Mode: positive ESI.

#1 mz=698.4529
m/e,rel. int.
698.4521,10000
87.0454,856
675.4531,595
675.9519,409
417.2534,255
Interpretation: Likely siloxane background ion. This scan alone may not settle the call. Observed at 9.5 min.

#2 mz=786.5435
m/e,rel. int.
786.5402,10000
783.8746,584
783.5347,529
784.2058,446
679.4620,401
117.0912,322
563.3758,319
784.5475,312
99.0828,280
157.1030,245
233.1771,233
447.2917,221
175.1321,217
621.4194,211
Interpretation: Not annotated. Observed at 9.8 min.

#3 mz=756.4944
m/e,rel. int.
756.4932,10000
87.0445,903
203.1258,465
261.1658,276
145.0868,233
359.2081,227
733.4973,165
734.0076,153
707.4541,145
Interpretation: Low-mass fragments fit 145.0868 C7H13O3+, 87.0445 C4H7O2+. Observed at 9.8 min.

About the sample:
Organism or sample type: Mus musculus
Mass spectrometer: maXis
Study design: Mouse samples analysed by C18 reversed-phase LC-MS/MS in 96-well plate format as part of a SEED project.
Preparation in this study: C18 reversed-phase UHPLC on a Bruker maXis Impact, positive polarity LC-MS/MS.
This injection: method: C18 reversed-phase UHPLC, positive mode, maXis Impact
Data set: SEED - select analysis files
